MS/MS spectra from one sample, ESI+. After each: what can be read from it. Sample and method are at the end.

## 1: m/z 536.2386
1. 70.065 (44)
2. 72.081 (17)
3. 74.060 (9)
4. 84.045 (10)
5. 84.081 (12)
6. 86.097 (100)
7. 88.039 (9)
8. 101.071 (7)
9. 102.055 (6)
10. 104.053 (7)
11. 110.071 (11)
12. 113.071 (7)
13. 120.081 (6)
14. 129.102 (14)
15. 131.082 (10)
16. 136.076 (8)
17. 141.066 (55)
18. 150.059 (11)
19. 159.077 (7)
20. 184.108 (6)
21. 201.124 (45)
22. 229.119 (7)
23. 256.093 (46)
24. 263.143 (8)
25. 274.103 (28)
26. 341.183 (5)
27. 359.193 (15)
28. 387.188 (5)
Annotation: C21H38N5O9S+; most likely C21H37N5O9S as [M+H]+. No structure assigned. Confidence 0.82. It comes off at 2.3 min.
Annotated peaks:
  387.188 C16H27N4O7+ (C5H11NO2S lost)
  359.193 C15H27N4O6+ (C6H11NO3S lost)
  341.183 C15H25N4O5+ (C6H13NO4S lost)
  274.103 C10H16N3O6+
  256.093 C10H14N3O5+
  229.119 C10H17N2O4+
  201.124 C9H17N2O3+
  184.108 C8H14N3O2+
  159.077 C6H11N2O3+
  150.059 C5H12NO2S+
  141.066 C6H9N2O2+
  136.076 C8H10NO+
  131.082 C5H11N2O2+
  120.081 C8H10N+
  113.071 C5H9N2O+
  110.071 C5H8N3+
  104.053 C4H10NS+
  102.055 C4H8NO2+
  101.071 C4H9N2O+
  88.039 C3H6NO2+
  86.097 C5H12N+
  84.081 C5H10N+
  84.045 C4H6NO+
  74.060 C3H8NO+
  72.081 C4H10N+
  70.065 C4H8N+
Chance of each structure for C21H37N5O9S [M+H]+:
  16% CCC(C)C(NC(=O)C(CC(=O)O)NC(=O)C(NC(=O)CN)C(C)O)C(=O)NC(CCSC)C(=O)O (in silico)
  84% none of these

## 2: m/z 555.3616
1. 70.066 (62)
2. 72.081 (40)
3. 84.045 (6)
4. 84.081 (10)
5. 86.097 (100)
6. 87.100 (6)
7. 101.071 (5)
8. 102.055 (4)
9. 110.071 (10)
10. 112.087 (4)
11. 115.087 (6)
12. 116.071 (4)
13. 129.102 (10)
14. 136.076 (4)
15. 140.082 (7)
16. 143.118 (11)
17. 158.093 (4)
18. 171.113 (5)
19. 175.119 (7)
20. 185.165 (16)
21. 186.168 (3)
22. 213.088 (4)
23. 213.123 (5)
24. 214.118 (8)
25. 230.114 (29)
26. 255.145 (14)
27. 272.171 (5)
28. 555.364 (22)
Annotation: Tentative composition C25H47N8O6+. Confidence 0.68. It comes off at 2.3 min.
Annotated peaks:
  555.364 precursor
  272.171 C11H22N5O3+
  255.145 C11H19N4O3+
  230.114 C9H16N3O4+
  213.123 C10H17N2O3+
  213.088 C9H13N2O4+
  185.165 C10H21N2O+
  175.119 C6H15N4O2+
  171.113 C8H15N2O2+
  143.118 C7H15N2O+
  140.082 C6H10N3O+
  136.076 C8H10NO+
  116.071 C5H10NO2+
  115.087 C5H11N2O+
  110.071 C5H8N3+
  101.071 C4H9N2O+
  86.097 C5H12N+
  84.081 C5H10N+
  84.045 C4H6NO+
  72.081 C4H10N+
  70.066 C4H8N+

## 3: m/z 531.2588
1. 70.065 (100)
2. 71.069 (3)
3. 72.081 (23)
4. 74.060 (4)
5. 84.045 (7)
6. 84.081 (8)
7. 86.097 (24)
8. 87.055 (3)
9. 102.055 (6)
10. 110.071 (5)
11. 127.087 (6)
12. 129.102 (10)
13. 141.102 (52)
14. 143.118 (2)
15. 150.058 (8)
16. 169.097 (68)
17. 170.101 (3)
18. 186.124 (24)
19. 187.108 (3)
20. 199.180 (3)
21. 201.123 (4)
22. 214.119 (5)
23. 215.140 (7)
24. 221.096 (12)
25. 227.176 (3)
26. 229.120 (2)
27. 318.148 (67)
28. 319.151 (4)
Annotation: Tentative composition C22H39N6O7S+. Confidence 0.70. It comes off at 2.3 min.
Annotated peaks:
  215.140 C10H19N2O3+
  214.119 C9H16N3O3+
  186.124 C8H16N3O2+
  169.097 C8H13N2O2+
  150.058 C5H12NO2S+
  141.102 C7H13N2O+
  127.087 C6H11N2O+
  110.071 C5H8N3+
  102.055 C4H8NO2+
  86.097 C5H12N+
  84.081 C5H10N+
  84.045 C4H6NO+
  72.081 C4H10N+
  70.065 C4H8N+
Chance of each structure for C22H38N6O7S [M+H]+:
  17% CSCCC(NC(=O)C(C)NC(=O)C1CCCN1C(=O)C(NC(=O)C(N)CC(N)=O)C(C)C)C(=O)O (in silico)
  83% none of these

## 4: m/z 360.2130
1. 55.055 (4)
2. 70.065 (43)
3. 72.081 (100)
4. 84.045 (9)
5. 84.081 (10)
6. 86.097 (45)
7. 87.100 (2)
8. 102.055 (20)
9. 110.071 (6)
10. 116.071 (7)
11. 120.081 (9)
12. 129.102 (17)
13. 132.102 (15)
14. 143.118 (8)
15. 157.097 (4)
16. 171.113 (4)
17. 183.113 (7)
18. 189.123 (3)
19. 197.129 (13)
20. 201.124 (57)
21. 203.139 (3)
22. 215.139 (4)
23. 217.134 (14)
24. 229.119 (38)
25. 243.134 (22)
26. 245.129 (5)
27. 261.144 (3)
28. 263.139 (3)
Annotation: C16H30N3O6+; most likely C16H29N3O6 as [M+H]+. No structure assigned. Confidence 0.97. It comes off at 2.4 min.
Annotated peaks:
  245.129 C14H17N2O2+ (C2H13NO4 lost)
  243.134 C11H19N2O4+ (C5H11NO2 lost)
  229.119 C10H17N2O4+ (C6H13NO2 lost)
  217.134 C13H17N2O+ (C3H13NO5 lost)
  201.124 C9H17N2O3+ (C7H13NO3 lost)
  197.129 C10H17N2O2+ (C6H13NO4 lost)
  183.113 C9H15N2O2+ (C7H15NO4 lost)
  171.113 C8H15N2O2+ (C8H15NO4 lost)
  143.118 C7H15N2O+
  132.102 C6H14NO2+
  120.081 C8H10N+
  116.071 C5H10NO2+
  110.071 C5H8N3+
  102.055 C4H8NO2+
  86.097 C5H12N+
  84.081 C5H10N+
  84.045 C4H6NO+
  72.081 C4H10N+
  70.065 C4H8N+
Chance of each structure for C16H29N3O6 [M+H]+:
  7% Val-Glu-Ile, CCC(C)C(NC(=O)C(CCC(=O)O)NC(=O)C(N)C(C)C)C(=O)O
  3% Glu-Val-Ile, CCC(C)C(NC(=O)C(NC(=O)C(N)CCC(=O)O)C(C)C)C(=O)O
  90% none of these

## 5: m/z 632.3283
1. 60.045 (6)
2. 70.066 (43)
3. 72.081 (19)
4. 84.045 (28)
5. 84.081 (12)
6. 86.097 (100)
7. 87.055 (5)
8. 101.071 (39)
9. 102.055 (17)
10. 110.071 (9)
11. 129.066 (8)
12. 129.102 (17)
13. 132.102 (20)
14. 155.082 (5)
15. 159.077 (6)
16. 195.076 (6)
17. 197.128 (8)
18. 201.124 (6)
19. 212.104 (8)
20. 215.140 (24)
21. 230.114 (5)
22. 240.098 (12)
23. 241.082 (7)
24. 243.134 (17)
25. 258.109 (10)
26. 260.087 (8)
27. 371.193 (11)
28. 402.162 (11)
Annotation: C26H46N7O11+; most likely C26H45N7O11 as [M+H]+. No structure assigned. Confidence 0.72. It comes off at 2.4 min.
Annotated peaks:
  402.162 C15H24N5O8+
  258.109 C10H16N3O5+
  243.134 C11H19N2O4+
  241.082 C10H13N2O5+
  240.098 C10H14N3O4+
  215.140 C10H19N2O3+
  212.104 C9H14N3O3+
  201.124 C9H17N2O3+
  197.128 C10H17N2O2+
  195.076 C9H11N2O3+
  159.077 C6H11N2O3+
  155.082 C7H11N2O2+
  132.102 C6H14NO2+
  129.066 C5H9N2O2+
  110.071 C5H8N3+
  102.055 C4H8NO2+
  101.071 C4H9N2O+
  87.055 C3H7N2O+
  86.097 C5H12N+
  84.081 C5H10N+
  84.045 C4H6NO+
  72.081 C4H10N+
  70.066 C4H8N+
  60.045 C2H6NO+

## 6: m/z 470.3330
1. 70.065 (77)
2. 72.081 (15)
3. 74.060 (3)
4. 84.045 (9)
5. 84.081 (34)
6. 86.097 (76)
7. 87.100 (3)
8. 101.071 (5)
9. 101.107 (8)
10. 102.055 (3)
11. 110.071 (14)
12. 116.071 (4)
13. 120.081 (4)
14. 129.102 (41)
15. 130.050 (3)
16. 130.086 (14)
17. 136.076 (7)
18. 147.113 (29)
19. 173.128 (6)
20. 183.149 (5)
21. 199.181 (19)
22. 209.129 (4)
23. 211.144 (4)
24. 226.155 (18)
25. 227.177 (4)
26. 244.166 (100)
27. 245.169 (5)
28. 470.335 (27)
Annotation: Ion formula C23H44N5O5+; adduct and structure open. Likely class: Polypeptides. This scan alone may not settle the call. Confidence 0.92. It comes off at 2.4 min.
Annotated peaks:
  470.335 precursor
  244.166 C11H22N3O3+
  226.155 C11H20N3O2+
  211.144 C11H19N2O2+
  199.181 C11H23N2O+
  183.149 C10H19N2O+
  173.128 C8H17N2O2+
  147.113 C6H15N2O2+
  136.076 C8H10NO+
  130.086 C6H12NO2+
  120.081 C8H10N+
  116.071 C5H10NO2+
  110.071 C5H8N3+
  101.107 C5H13N2+
  101.071 C4H9N2O+
  86.097 C5H12N+
  84.081 C5H10N+
  84.045 C4H6NO+
  72.081 C4H10N+
  70.065 C4H8N+

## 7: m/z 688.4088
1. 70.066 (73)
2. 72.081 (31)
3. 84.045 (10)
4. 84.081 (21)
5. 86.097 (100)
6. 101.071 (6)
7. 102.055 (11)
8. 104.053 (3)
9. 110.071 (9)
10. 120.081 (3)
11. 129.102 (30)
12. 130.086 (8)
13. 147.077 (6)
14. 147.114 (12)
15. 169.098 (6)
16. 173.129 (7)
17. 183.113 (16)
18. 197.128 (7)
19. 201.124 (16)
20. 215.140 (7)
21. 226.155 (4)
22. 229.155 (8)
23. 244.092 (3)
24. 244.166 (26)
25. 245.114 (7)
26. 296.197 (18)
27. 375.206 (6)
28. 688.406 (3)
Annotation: Tentative composition C31H58N7O8S+. Confidence 0.71. It comes off at 2.4 min.
Annotated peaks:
  688.406 precursor
  296.197 C15H26N3O3+
  244.166 C11H22N3O3+
  229.155 C11H21N2O3+
  215.140 C10H19N2O3+
  201.124 C9H17N2O3+
  197.128 C10H17N2O2+
  183.113 C9H15N2O2+
  173.129 C8H17N2O2+
  169.098 C8H13N2O2+
  147.114 C6H15N2O2+
  147.077 C5H11N2O3+
  130.086 C6H12NO2+
  110.071 C5H8N3+
  102.055 C4H8NO2+
  101.071 C4H9N2O+
  86.097 C5H12N+
  84.081 C5H10N+
  84.045 C4H6NO+
  72.081 C4H10N+
  70.066 C4H8N+
Chance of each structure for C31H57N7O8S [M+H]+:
  21% CCC(C)C(NC(=O)C(NC(=O)C(N)C(C)C)C(C)O)C(=O)NC(CCSC)C(=O)N1CCCC1C(=O)NC(CCCCN)C(=O)O
  79% none of these

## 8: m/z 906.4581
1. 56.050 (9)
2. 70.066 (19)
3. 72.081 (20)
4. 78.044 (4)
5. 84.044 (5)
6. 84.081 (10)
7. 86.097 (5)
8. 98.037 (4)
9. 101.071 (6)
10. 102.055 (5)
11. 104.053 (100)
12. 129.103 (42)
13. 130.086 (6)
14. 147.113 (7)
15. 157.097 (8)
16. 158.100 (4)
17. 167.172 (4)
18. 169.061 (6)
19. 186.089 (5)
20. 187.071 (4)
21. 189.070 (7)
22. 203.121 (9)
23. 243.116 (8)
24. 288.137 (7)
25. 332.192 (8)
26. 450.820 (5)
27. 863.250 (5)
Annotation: Small ions: 169.061 C7H9N2O3+, 157.097 C7H13N2O2+, 147.113 C6H15N2O2+, 130.086 C6H12NO2+, 101.071 C4H9N2O+, 86.097 C5H12N+, 84.081 C5H10N+, 84.044 C4H6NO+, 72.081 C4H10N+, 70.066 C4H8N+, 56.050 C3H6N+. No formula scored well. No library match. It comes off at 2.4 min.

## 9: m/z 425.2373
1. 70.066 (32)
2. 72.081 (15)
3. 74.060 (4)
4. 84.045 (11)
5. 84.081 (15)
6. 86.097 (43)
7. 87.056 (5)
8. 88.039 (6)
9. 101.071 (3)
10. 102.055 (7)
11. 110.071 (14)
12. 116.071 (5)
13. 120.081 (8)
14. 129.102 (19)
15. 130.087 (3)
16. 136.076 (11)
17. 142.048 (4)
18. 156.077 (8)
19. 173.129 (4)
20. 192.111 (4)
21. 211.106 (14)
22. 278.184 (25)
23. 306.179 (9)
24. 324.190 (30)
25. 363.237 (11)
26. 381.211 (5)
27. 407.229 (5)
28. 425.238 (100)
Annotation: C18H34N4NaO6+; most likely C18H34N4O6 as [M+Na]+. No structure assigned. Confidence 0.75. It comes off at 2.4 min.
Annotated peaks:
  425.238 precursor
  407.229 C18H32N4NaO5+ (H2O lost)
  381.211 C16H30N4NaO5+ (C2H4O lost)
  363.237 C17H32N4NaO3+ (CH2O3 lost)
  324.190 C14H27N3NaO4+ (C4H7NO2 lost)
  306.179 C14H25N3NaO3+ (C4H9NO3 lost)
  278.184 C13H25N3NaO2+ (C5H9NO4 lost)
  211.106 C8H16N2NaO3+
  192.111 C8H15N3NaO+
  173.129 C8H17N2O2+
  156.077 C6H10N3O2+
  142.048 C4H9NNaO3+
  136.076 C8H10NO+
  130.087 C6H12NO2+
  120.081 C8H10N+
  116.071 C5H10NO2+
  110.071 C5H8N3+
  102.055 C4H8NO2+
  101.071 C4H9N2O+
  88.039 C3H6NO2+
  87.056 C3H7N2O+
  86.097 C5H12N+
  84.081 C5H10N+
  84.045 C4H6NO+
  74.060 C3H8NO+
  72.081 C4H10N+
  70.066 C4H8N+

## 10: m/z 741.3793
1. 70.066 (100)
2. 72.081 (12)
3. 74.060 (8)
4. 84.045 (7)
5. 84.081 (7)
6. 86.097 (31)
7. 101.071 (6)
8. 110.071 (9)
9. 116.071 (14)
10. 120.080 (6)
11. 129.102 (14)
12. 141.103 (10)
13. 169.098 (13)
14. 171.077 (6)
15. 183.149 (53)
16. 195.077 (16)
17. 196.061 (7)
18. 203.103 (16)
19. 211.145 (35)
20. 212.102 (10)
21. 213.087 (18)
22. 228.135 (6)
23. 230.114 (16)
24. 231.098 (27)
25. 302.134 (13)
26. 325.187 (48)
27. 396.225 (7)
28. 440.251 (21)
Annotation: C32H53N8O12+; most likely C32H52N8O12 as [M+H]+. No structure assigned. Confidence 0.71. It comes off at 2.4 min.
Annotated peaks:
  396.225 C18H30N5O5+
  231.098 C9H15N2O5+
  230.114 C9H16N3O4+
  228.135 C10H18N3O3+
  213.087 C9H13N2O4+
  212.102 C7H12N6O2+•
  211.145 C11H19N2O2+
  203.103 C8H15N2O4+
  196.061 C9H10NO4+
  195.077 C9H11N2O3+
  183.149 C10H19N2O+
  171.077 C7H11N2O3+
  169.098 C8H13N2O2+
  141.103 C7H13N2O+
  120.080 C8H10N+
  116.071 C5H10NO2+
  110.071 C5H8N3+
  101.071 C4H9N2O+
  86.097 C5H12N+
  84.081 C5H10N+
  84.045 C4H6NO+
  74.060 C3H8NO+
  72.081 C4H10N+
  70.066 C4H8N+
Chance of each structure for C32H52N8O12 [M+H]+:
  12% CC(C)CC(NC(=O)C1CCCN1C(=O)C(C)NC(=O)C(CCC(=O)O)NC(=O)C(N)C(C)O)C(=O)NC(CC(N)=O)C(=O)N1CCCC1C(=O)O (in silico)
  88% none of these

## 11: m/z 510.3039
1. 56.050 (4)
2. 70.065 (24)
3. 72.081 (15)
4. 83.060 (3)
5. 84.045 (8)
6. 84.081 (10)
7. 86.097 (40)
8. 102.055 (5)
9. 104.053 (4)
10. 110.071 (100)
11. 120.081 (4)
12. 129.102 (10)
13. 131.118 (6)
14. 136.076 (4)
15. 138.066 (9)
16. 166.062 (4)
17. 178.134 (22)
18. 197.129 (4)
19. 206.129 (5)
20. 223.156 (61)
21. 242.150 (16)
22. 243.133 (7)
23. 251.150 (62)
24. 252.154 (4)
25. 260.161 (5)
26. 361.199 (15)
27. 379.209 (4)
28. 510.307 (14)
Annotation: C23H40N7O6+; most likely C23H39N7O6 as [M+H]+. No structure assigned. Confidence 0.76. It comes off at 2.5 min.
Annotated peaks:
  510.307 precursor
  379.209 C17H27N6O4+ (C6H13NO2 lost)
  361.199 C17H25N6O3+ (C6H15NO3 lost)
  260.161 C11H22N3O4+
  242.150 C11H20N3O3+
  223.156 C11H19N4O+
  206.129 C11H16N3O+
  197.129 C10H17N2O2+
  178.134 C10H16N3+
  138.066 C6H8N3O+
  131.118 C6H15N2O+
  120.081 C8H10N+
  110.071 C5H8N3+
  102.055 C4H8NO2+
  86.097 C5H12N+
  84.081 C5H10N+
  84.045 C4H6NO+
  72.081 C4H10N+
  70.065 C4H8N+

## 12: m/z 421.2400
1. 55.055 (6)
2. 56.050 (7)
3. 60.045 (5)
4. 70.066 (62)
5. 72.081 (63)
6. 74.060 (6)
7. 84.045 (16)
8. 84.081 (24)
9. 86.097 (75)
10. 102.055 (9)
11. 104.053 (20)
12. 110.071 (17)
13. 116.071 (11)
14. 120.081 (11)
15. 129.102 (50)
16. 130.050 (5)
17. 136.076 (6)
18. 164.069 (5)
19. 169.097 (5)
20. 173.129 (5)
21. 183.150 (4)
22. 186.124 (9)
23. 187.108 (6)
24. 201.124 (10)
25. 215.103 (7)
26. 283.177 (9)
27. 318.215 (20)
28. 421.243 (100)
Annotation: Small ions: 173.129 C8H17N2O2+, 169.097 C8H13N2O2+, 136.076 C8H10NO+, 130.050 C5H8NO3+, 120.081 C8H10N+, 116.071 C5H10NO2+, 110.071 C5H8N3+, 102.055 C4H8NO2+, 86.097 C5H12N+, 84.081 C5H10N+, 84.045 C4H6NO+, 74.060 C3H8NO+, 72.081 C4H10N+, 70.066 C4H8N+, 60.045 C2H6NO+, 56.050 C3H6N+, 55.055 C4H7+. No formula scored well. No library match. It comes off at 2.5 min.

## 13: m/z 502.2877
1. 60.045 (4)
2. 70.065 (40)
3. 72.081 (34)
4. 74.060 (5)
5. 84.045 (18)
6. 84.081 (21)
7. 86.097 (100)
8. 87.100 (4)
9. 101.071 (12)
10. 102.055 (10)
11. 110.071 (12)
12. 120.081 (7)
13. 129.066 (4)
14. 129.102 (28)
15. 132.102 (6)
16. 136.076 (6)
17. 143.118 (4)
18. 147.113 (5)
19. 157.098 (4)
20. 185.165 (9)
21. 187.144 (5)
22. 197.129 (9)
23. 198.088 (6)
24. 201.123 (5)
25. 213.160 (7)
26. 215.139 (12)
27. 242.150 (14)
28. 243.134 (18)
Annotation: Tentative composition C22H40N5O8+. Confidence 0.68. It comes off at 2.5 min.
Annotated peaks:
  243.134 C11H19N2O4+
  242.150 C11H20N3O3+
  215.139 C10H19N2O3+
  213.160 C11H21N2O2+
  201.123 C9H17N2O3+
  198.088 C8H12N3O3+
  197.129 C10H17N2O2+
  187.144 C9H19N2O2+
  185.165 C10H21N2O+
  147.113 C6H15N2O2+
  143.118 C7H15N2O+
  136.076 C8H10NO+
  132.102 C6H14NO2+
  120.081 C8H10N+
  110.071 C5H8N3+
  102.055 C4H8NO2+
  101.071 C4H9N2O+
  86.097 C5H12N+
  84.081 C5H10N+
  84.045 C4H6NO+
  74.060 C3H8NO+
  72.081 C4H10N+
  70.065 C4H8N+

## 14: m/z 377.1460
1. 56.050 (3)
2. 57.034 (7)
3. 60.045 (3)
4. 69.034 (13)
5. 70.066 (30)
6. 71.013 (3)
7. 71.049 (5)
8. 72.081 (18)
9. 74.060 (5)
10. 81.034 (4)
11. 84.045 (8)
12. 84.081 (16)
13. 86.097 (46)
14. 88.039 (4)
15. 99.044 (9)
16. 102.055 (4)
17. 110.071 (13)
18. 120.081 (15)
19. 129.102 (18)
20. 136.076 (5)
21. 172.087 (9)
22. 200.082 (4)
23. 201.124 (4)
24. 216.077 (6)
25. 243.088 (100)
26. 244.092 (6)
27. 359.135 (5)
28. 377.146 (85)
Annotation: [M+H]+ of C17H20N4O6, probably Riboflavin, Cc1cc2nc3c(=O)[nH]c(=O)nc-3n(CC(O)C(O)C(O)CO)c2cc1C. Likely class: Pteridines and derivatives. Confidence 0.88. It comes off at 2.5 min.
Annotated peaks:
  377.146 precursor
  359.135 C17H19N4O5+ (H2O lost)
  243.088 C12H11N4O2+ (C5H10O4 lost)
  216.077 C11H10N3O2+ (C6H11NO4 lost)
  200.082 C11H10N3O+ (C6H11NO5 lost)
  172.087 C10H10N3+
  136.076 C8H10NO+
  120.081 C8H10N+
  110.071 C5H8N3+
  102.055 C4H8NO2+
  99.044 C5H7O2+
  86.097 C5H12N+
  84.081 C5H10N+
  84.045 C4H6NO+
  74.060 C3H8NO+
  72.081 C4H10N+
  71.049 C4H7O+
  70.066 C4H8N+
  69.034 C4H5O+
  57.034 C3H5O+
Chance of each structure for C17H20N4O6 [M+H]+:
  88% Riboflavin, Cc1cc2nc3c(=O)[nH]c(=O)nc-3n(CC(O)C(O)C(O)CO)c2cc1C
  12% none of these

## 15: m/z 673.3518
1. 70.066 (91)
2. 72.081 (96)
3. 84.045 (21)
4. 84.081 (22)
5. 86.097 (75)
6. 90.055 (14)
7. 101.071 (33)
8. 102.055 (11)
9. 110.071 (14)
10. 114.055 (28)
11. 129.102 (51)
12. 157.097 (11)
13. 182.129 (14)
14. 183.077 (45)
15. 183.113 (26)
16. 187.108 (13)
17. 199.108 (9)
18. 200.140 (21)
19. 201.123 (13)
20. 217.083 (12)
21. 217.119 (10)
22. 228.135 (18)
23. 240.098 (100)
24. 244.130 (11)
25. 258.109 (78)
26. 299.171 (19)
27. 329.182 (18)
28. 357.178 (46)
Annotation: C28H49N8O11+; most likely C28H48N8O11 as [M+H]+. No structure assigned. Confidence 0.71. It comes off at 2.5 min.
Annotated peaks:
  258.109 C10H16N3O5+
  240.098 C10H14N3O4+
  228.135 C10H18N3O3+
  217.119 C9H17N2O4+
  201.123 C9H17N2O3+
  200.140 C9H18N3O2+
  199.108 C9H15N2O3+
  187.108 C8H15N2O3+
  183.113 C9H15N2O2+
  183.077 C8H11N2O3+
  182.129 C9H16N3O+
  157.097 C7H13N2O2+
  114.055 C5H8NO2+
  110.071 C5H8N3+
  102.055 C4H8NO2+
  101.071 C4H9N2O+
  90.055 C3H8NO2+
  86.097 C5H12N+
  84.081 C5H10N+
  84.045 C4H6NO+
  72.081 C4H10N+
  70.066 C4H8N+

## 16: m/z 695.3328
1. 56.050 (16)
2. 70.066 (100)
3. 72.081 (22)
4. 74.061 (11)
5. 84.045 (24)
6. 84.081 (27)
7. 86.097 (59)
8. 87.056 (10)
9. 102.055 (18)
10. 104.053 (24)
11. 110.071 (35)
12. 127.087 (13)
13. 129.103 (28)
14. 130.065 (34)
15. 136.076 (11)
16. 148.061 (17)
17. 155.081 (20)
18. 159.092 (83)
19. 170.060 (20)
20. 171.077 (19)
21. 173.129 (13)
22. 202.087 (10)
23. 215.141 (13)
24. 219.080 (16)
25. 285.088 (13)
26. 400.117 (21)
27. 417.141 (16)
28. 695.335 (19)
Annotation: Tentative composition C28H48N8NaO11+. This ion alone may not settle the call. Confidence 0.68. It comes off at 2.5 min.
Annotated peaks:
  695.335 precursor
  417.141 C18H25O11+
  219.080 C16H11O+
  215.141 C13H20NaO+
  202.087 C12H12NO2+
  173.129 C8H17N2O2+
  171.077 C7H11N2O3+
  170.060 C11H8NO+
  159.092 C10H11N2+
  155.081 C7H11N2O2+
  148.061 C5H10NO4+
  136.076 C8H10NO+
  130.065 C9H8N+
  127.087 C6H11N2O+
  110.071 C5H8N3+
  102.055 C4H8NO2+
  87.056 C3H7N2O+
  86.097 C5H12N+
  84.081 C5H10N+
  84.045 C4H6NO+
  74.061 C3H8NO+
  72.081 C4H10N+
  70.066 C4H8N+
  56.050 C3H6N+

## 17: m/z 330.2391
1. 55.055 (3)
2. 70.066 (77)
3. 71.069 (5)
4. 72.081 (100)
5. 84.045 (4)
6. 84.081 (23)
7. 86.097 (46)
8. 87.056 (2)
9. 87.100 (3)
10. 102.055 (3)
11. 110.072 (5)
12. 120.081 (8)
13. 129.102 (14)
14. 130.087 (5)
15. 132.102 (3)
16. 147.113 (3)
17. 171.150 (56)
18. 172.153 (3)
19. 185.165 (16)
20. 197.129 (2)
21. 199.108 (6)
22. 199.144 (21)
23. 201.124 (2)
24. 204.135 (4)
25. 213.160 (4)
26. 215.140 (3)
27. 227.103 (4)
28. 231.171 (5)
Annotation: C16H32N3O4+; most likely C16H31N3O4 as [M+H]+. No structure assigned. Confidence 0.99. It comes off at 2.5 min.
Annotated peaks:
  231.171 C11H23N2O3+ (C5H9NO lost)
  213.160 C11H21N2O2+ (C5H11NO2 lost)
  204.135 C8H18N3O3+ (C8H14O lost)
  199.144 C10H19N2O2+ (C6H13NO2 lost)
  199.108 C9H15N2O3+ (C7H17NO lost)
  185.165 C10H21N2O+ (C6H11NO3 lost)
  171.150 C9H19N2O+ (C7H13NO3 lost)
  130.087 C6H12NO2+
  120.081 C8H10N+
  110.072 C5H8N3+
  86.097 C5H12N+
  84.081 C5H10N+
  84.045 C4H6NO+
  72.081 C4H10N+
  70.066 C4H8N+
Chance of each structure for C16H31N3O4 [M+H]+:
  11% Val-Val-Ile, CCC(C)C(NC(=O)C(NC(=O)C(N)C(C)C)C(C)C)C(=O)O
  89% none of these

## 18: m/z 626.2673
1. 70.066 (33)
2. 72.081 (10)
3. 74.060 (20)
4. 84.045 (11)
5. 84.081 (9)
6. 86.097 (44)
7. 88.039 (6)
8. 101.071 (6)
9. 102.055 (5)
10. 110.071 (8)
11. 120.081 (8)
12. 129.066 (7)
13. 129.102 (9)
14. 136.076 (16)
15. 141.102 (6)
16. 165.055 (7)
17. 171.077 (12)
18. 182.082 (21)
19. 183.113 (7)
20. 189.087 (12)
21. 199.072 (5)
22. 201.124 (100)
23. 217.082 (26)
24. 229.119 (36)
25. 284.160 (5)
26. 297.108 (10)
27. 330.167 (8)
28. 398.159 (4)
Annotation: Tentatively CC(C)CC(NC(=O)C(N)CC(=O)O)C(=O)NC(C(=O)NC(CC(=O)O)C(=O)NC(Cc1ccc(O)cc1)C(=O)O)C(C)O or a related isomer (C27H39N5O12, [M+H]+). Confidence 0.52. It comes off at 2.5 min.
Annotated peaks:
  330.167 C14H24N3O6+
  297.108 C13H17N2O6+
  284.160 C13H22N3O4+
  229.119 C10H17N2O4+
  217.082 C8H13N2O5+
  201.124 C9H17N2O3+
  199.072 C8H11N2O4+
  189.087 C7H13N2O4+
  183.113 C9H15N2O2+
  182.082 C9H12NO3+
  171.077 C7H11N2O3+
  165.055 C9H9O3+
  141.102 C7H13N2O+
  136.076 C8H10NO+
  129.066 C5H9N2O2+
  120.081 C8H10N+
  110.071 C5H8N3+
  102.055 C4H8NO2+
  101.071 C4H9N2O+
  88.039 C3H6NO2+
  86.097 C5H12N+
  84.081 C5H10N+
  84.045 C4H6NO+
  74.060 C3H8NO+
  72.081 C4H10N+
  70.066 C4H8N+
Chance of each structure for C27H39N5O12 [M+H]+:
  52% CC(C)CC(NC(=O)C(N)CC(=O)O)C(=O)NC(C(=O)NC(CC(=O)O)C(=O)NC(Cc1ccc(O)cc1)C(=O)O)C(C)O
  48% none of these

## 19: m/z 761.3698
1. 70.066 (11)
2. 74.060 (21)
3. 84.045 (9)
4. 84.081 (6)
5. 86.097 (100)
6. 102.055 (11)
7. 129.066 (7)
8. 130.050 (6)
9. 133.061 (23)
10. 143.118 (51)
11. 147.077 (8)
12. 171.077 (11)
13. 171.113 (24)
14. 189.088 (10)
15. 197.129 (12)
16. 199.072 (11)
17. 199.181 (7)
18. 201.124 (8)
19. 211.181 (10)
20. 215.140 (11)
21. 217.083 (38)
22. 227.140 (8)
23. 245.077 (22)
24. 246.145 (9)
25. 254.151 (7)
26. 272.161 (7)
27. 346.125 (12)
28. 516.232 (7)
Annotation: C31H53N8O14+; most likely C31H52N8O14 as [M+H]+. No structure assigned. Confidence 0.88. It comes off at 2.5 min.
Annotated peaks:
  516.232 C21H34N5O10+
  254.151 C12H20N3O3+
  246.145 C10H20N3O4+
  245.077 C9H13N2O6+
  227.140 C11H19N2O3+
  217.083 C8H13N2O5+
  215.140 C10H19N2O3+
  211.181 C12H23N2O+
  201.124 C9H17N2O3+
  199.181 C11H23N2O+
  199.072 C8H11N2O4+
  197.129 C10H17N2O2+
  189.088 C7H13N2O4+
  171.113 C8H15N2O2+
  171.077 C7H11N2O3+
  147.077 C5H11N2O3+
  143.118 C7H15N2O+
  133.061 C4H9N2O3+
  130.050 C5H8NO3+
  129.066 C5H9N2O2+
  102.055 C4H8NO2+
  86.097 C5H12N+
  84.081 C5H10N+
  84.045 C4H6NO+
  74.060 C3H8NO+
  70.066 C4H8N+

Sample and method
Source: Mus musculus
Instrument: Q Exactive
Study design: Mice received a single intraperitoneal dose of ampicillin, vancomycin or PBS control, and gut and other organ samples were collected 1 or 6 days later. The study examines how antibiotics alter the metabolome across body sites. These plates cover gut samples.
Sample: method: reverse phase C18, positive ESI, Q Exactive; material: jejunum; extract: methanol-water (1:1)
Data set: ABX 3D Mouse Plates 1-16
Keywords: 3DMouse
